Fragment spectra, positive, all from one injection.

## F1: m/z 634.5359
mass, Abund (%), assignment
69.0718, 3.40, 
83.0880, 3.86, 
93.0703, 2.04, 
95.0859, 4.40, C7H11+
97.0649, 3.62, 
97.1008, 3.89, 
107.0862, 2.92, 
109.1001, 2.95, 
121.1027, 3.88, 
122.1057, 2.18, 
149.1333, 2.24, 
164.1526, 2.89, 
247.2469, 3.99, 
248.2428, 6.67, 
249.2376, 3.12, 
266.2521, 5.99, 
282.2821, 8.54, C18H36NO+
283.2889, 12.83, 
284.2832, 3.81, 
304.2594, 39.11, C18H35NNaO+
335.3021, 2.84, 
353.1433, 10.68, 
353.2670, 100.00, 
353.3055, 2.12, 
353.3205, 2.65, 
Annotation: Best ion formula, uncertain: C37H73NNaO5+. This ion alone may not settle the call. Estimated probability 0.80. Retention 8.9 min.

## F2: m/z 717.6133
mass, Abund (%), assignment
105.0699, 7.12, C8H9+
355.2991, 3.50, 
372.3294, 7.18, C25H42NO+
382.3080, 2.06, 
382.3280, 4.78, 
384.3100, 2.87, 
384.3311, 23.89, 
399.3375, 9.20, C26H43N2O+
400.3281, 6.33, 
401.3524, 17.61, C26H45N2O+
417.3479, 22.45, C26H45N2O2+
555.4383, 5.77, 
663.5453, 2.31, 
663.5860, 47.07, C44H75N2O2+
681.5927, 100.00, C44H77N2O3+
699.5988, 23.75, 
717.6131, 41.58, C44H81N2O5+ precursor
Annotation: Ion C44H81N2O5+, likely [M+H]+ of C44H80N2O5; structure open. Estimated probability 0.73. Retention 8.9 min.

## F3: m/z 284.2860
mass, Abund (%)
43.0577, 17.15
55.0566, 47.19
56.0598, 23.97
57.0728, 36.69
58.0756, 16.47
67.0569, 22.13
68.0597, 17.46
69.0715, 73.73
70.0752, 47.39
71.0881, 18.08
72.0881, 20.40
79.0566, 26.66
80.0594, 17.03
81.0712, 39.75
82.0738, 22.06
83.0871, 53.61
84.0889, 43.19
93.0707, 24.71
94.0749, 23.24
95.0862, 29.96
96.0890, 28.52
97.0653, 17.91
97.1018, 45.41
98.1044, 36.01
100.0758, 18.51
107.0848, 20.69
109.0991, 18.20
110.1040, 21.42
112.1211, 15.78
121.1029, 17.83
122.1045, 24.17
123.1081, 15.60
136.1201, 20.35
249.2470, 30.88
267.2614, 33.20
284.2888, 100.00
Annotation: Precursor loses NH3 to 267.2614. Small ions: 83.0871 C6H11+, 81.0712 C6H9+, 69.0715 C5H9+. Formula: undetermined. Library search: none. Retention 8.9 min.

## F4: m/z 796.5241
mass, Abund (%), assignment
121.1017, 5.48, C9H13+
135.0765, 1.16, 
181.1231, 15.43, C11H17O2+
191.1830, 5.51, 
199.1371, 16.87, 
282.2687, 5.02, 
339.2859, 11.01, 
383.2502, 5.85, 
408.3003, 6.04, C20H42NO7+
437.3425, 15.62, C30H45O2+
475.2885, 4.35, C24H43O9+
497.3475, 6.67, C28H49O7+
497.3774, 8.89, 
515.3871, 2.26, 
530.4362, 9.18, 
778.6146, 11.12, 
779.4583, 11.13, 
796.5125, 100.00, 
Annotation: Best ion formula, uncertain: C43H74NO12+. Estimated probability 0.51. Retention 8.9 min.

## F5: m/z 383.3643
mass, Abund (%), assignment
55.0547, 5.43, C4H7+
57.0731, 3.69, 
60.0447, 6.85, C2H6NO+
67.0553, 13.72, C5H7+
69.0716, 11.15, C5H9+
71.0846, 2.06, 
72.0453, 3.64, 
72.0801, 3.90, 
77.0404, 12.54, C6H5+
79.0553, 12.19, C6H7+
81.0712, 10.99, C6H9+
83.0510, 4.18, 
83.0875, 8.34, 
84.0808, 3.37, 
86.0995, 2.84, 
91.0540, 12.49, C7H7+
93.0705, 9.39, C7H9+
95.0871, 5.08, C7H11+
97.0655, 5.73, C6H9O+
97.1073, 3.64, 
102.0917, 100.00, C5H12NO+
105.0696, 3.16, 
107.0854, 3.84, 
111.0837, 6.16, 
114.0935, 2.62, 
282.2711, 3.09, 
Annotation: Best ion formula, uncertain: C23H47N2O2+. Estimated probability 0.51. Retention 8.8 min.

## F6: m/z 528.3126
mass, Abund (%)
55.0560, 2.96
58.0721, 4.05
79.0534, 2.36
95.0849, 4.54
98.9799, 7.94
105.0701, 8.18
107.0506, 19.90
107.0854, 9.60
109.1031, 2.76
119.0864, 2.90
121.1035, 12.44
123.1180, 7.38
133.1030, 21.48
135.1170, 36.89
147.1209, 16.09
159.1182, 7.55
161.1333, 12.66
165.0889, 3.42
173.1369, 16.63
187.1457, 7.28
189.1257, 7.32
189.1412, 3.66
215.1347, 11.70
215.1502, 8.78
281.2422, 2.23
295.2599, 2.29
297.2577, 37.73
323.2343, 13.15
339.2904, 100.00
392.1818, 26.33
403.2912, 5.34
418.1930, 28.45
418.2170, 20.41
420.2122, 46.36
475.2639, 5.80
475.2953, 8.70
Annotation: Small ions: 161.1333 C12H17+, 159.1182 C12H15+, 123.1180 C9H15+. Formula: undetermined. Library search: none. Retention 8.9 min.

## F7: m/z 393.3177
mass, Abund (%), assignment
57.0700, 4.05, C4H9+
69.0723, 8.41, 
83.0871, 2.70, 
97.1026, 2.35, 
125.1311, 5.33, 
128.0639, 4.04, 
157.0991, 6.71, 
179.0902, 3.19, 
183.1121, 6.45, 
195.1188, 20.79, C15H15+
207.1187, 2.57, 
209.1284, 6.89, 
223.1476, 5.34, C17H19+
227.1356, 7.18, 
235.1419, 7.31, 
249.1659, 20.68, C19H21+
250.1713, 13.18, 
267.1672, 6.81, 
323.2254, 6.42, 
375.3042, 100.00, C28H39+
Annotation: Ion C28H41O+, likely [M+H]+ of C28H40O; structure open. Estimated probability 0.73. Retention 8.9 min.

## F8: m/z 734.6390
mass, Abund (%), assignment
105.0687, 3.92, 
275.2169, 2.12, 
355.3083, 5.42, 
372.3256, 9.54, 
382.3040, 9.73, C21H40N3O3+
384.3259, 28.05, 
399.3396, 9.86, C26H43N2O+
400.3318, 10.82, C25H42N3O+
401.3539, 16.89, C26H45N2O+
417.3496, 22.80, C26H45N2O2+
418.3326, 2.94, 
435.3834, 3.33, 
453.3959, 2.04, 
554.4638, 2.26, 
555.4568, 12.43, 
663.5694, 65.82, C40H75N2O5+
663.6177, 6.59, 
681.5955, 100.00, C44H77N2O3+
681.6460, 5.08, 
699.4601, 5.91, 
699.6025, 32.13, C44H79N2O4+
717.6118, 86.52, C44H81N2O5+
Annotation: Best ion formula, uncertain: C44H84N3O5+. This ion alone may not settle the call. Estimated probability 0.71. Retention 8.9 min.

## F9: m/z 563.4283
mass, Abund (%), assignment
69.0723, 11.22, 
71.0879, 7.23, 
81.0716, 15.94, C6H9+
83.0871, 17.16, C6H11+
93.0715, 7.43, C7H9+
95.0867, 21.29, C7H11+
97.1015, 20.41, C7H13+
100.0770, 12.52, 
107.0868, 10.01, C8H11+
109.1024, 18.49, C8H13+
111.1162, 15.81, C8H15+
114.0924, 18.49, 
121.1022, 20.34, C9H13+
123.1181, 12.26, C9H15+
125.0979, 9.01, C8H13O+
128.1082, 15.94, 
135.1176, 28.42, C10H15+
137.1339, 7.69, C10H17+
139.1131, 9.31, C9H15O+
142.1238, 11.88, 
149.1333, 27.10, C11H17+
151.1494, 17.25, C11H19+
156.1397, 9.03, 
163.1493, 21.53, C12H19+
165.1652, 17.81, C12H21+
170.1550, 7.97, 
177.1651, 14.50, C13H21+
184.1710, 7.61, 
191.1808, 12.74, C14H23+
198.1868, 7.26, 
212.2024, 7.94, 
226.2182, 7.61, 
247.2420, 80.57, 
265.2525, 87.21, 
282.2794, 100.00, 
283.7869, 7.54, 
Annotation: The ion is C32H60NaO6+. This ion alone may not settle the call. Estimated probability 0.94. Retention 8.9 min.

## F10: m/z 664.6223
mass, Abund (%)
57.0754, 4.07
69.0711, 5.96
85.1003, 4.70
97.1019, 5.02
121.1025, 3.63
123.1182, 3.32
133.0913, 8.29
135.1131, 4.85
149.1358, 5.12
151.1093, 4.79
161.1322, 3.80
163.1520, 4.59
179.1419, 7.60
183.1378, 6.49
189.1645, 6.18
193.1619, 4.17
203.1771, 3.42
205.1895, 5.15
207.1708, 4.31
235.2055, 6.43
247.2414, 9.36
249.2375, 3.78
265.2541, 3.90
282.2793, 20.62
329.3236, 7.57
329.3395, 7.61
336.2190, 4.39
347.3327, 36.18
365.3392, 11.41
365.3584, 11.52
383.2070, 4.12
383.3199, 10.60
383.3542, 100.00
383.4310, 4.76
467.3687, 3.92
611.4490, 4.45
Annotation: Formula candidates: C42H82NO4+, score 0.68. Under C42H82NO4+: fragment formulas: 383.3542 C24H47O3+, 383.3199 C23H43O4+, 365.3392 C24H45O2+, 347.3327 C24H43O+, 329.3395 C21H45O2+, 329.3236 C24H41+, 282.2793 C18H36NO+, 247.2414 C18H31+, 235.2055 C16H27O+, 189.1645 C14H21+, 183.1378 C11H19O2+, 179.1419 C12H19O+, 97.1019 C7H13+, 85.1003 C6H13+, 69.0711 C5H9+. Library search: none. Retention 8.9 min.

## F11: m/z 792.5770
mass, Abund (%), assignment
263.2474, 2.75, 
265.2509, 2.76, 
339.2887, 100.00, C21H39O3+
372.3198, 6.53, 
384.3229, 4.98, 
401.3619, 4.24, C24H49O4+
475.2805, 39.04, C24H44O7P+
493.2852, 17.31, 
510.3380, 13.38, 
511.3022, 14.32, C24H48O9P+
511.3495, 8.61, 
Annotation: Best ion formula, uncertain: C42H83NO10P+. Retention 8.9 min.

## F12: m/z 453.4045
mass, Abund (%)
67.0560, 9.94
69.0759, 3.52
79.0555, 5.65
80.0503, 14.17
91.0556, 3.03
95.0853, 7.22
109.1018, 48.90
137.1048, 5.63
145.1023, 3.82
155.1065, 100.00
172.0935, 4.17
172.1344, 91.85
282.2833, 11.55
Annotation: Formula candidates: C27H53N2O3+, score 0.82. Top candidate: [M+H]+ of C27H52N2O3. Under C27H53N2O3+: peaks explained: 172.1344 C9H18NO2+, 155.1065 C9H15O2+, 109.1018 C8H13+, 95.0853 C7H11+, 80.0503 C5H6N+, 79.0555 C6H7+. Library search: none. Retention 8.9 min.

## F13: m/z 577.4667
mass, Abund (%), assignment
57.0717, 4.62, 
67.0566, 5.39, 
69.0717, 13.60, 
71.0860, 6.17, C5H11+
81.0712, 14.18, C6H9+
83.0864, 21.23, C6H11+
85.1013, 4.25, C6H13+
95.0860, 18.04, C7H11+
97.1012, 28.25, C7H13+
100.0765, 4.37, 
107.0881, 6.23, 
109.1014, 21.14, C8H13+
111.1170, 23.33, C8H15+
114.0930, 4.70, 
121.1019, 6.77, C9H13+
123.1163, 9.38, C9H15+
125.0972, 4.63, C8H13O+
125.1333, 8.76, C9H17+
135.1180, 8.58, C10H15+
137.1305, 5.92, 
139.1121, 4.98, C9H15O+
139.1466, 5.43, 
149.1327, 8.07, C11H17+
151.1504, 4.64, 
163.1488, 4.63, C12H19+
165.1625, 5.92, 
240.2696, 6.32, 
247.2432, 20.06, C18H31+
265.2540, 13.93, C18H33O+
282.2805, 40.41, 
296.2924, 4.15, 
361.3825, 19.84, 
361.4106, 5.25, 
379.3920, 100.00, C26H51O+
397.4051, 9.25, C26H53O2+
415.4156, 37.16, C26H55O3+
Annotation: Likely CC(O)CCCCCCCCCCCCCCCCCCCCCC(O)CCOC1OC(CO)C(O)C(O)C1O or a close isomer (C32H64O8, [M+H]+). Likely class: Fatty Acyls. Estimated probability 0.86. Retention 8.9 min.
Structure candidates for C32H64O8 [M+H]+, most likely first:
- CC(O)CCCCCCCCCCCCCCCCCCCCCC(O)CCOC1OC(CO)C(O)C(O)C1O: 40%
- none of these: 60%

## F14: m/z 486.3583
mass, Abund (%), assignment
119.0496, 5.15, C8H7O+
123.0448, 8.72, C7H7O2+
147.0459, 5.56, C9H7O2+
150.0919, 28.05, C9H12NO+
165.0555, 52.54, C9H9O3+
196.0980, 15.22, C10H14NO3+
218.1547, 26.61, C14H20NO+
264.1601, 100.00, C15H22NO3+
372.2918, 8.89, C24H38NO2+
418.2962, 14.55, C25H40NO4+
440.3457, 4.65, 
458.3556, 2.62, 
486.3598, 27.88, C30H48NO4+ precursor
Annotation: Likely Melearoride A, CCCCCC1CCC(C)CCCCC(=O)N(C)C(Cc2ccc(OCC=C(C)C)cc2)C(=O)O1 (C30H47NO4, [M+H]+). Estimated probability 0.74. Retention 8.9 min.
Structure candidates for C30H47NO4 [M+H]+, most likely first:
- Melearoride A, CCCCCC1CCC(C)CCCCC(=O)N(C)C(Cc2ccc(OCC=C(C)C)cc2)C(=O)O1: 74%
- none of these: 26%

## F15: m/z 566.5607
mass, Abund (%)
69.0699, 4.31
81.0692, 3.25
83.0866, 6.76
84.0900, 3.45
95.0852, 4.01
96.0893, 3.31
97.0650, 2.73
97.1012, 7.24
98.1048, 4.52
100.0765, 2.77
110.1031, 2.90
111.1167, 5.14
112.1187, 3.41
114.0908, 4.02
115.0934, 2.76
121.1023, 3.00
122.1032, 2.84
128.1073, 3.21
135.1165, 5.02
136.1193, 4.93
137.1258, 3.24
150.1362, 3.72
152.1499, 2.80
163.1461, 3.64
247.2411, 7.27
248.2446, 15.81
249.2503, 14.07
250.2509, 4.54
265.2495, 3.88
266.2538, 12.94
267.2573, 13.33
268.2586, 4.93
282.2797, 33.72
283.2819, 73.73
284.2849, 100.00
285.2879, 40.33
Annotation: Small ions: 111.1167 C8H15+, 97.1012 C7H13+, 83.0866 C6H11+. Formula: undetermined. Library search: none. Retention 8.8 min.

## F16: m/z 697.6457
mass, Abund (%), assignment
100.1128, 4.60, C6H14N+
159.1152, 2.03, 
318.2760, 5.74, 
362.3247, 2.30, 
362.3466, 7.28, 
364.3398, 3.84, 
364.3598, 5.37, C24H46NO+
379.3703, 9.76, C24H47N2O+
380.3441, 2.35, 
381.3781, 13.68, 
381.3957, 7.05, 
397.3496, 2.40, 
397.3793, 15.61, C24H49N2O2+
416.3162, 2.46, 
643.5969, 6.12, C38H79N2O5+
643.6236, 36.79, C40H83O5+
661.6222, 100.00, C42H81N2O3+
679.6273, 34.47, 
679.6592, 17.72, 
Annotation: Ion C42H85N2O5+, likely [M+H]+ of C42H84N2O5; structure open. Estimated probability 0.77. Retention 8.9 min.

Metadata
Source given for the study: unidentified soil organisms
Instrument: TripleTOF 5600
Study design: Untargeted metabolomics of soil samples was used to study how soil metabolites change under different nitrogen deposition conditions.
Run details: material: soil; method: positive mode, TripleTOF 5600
Title: Nitrogen deposition soil samples
MassIVE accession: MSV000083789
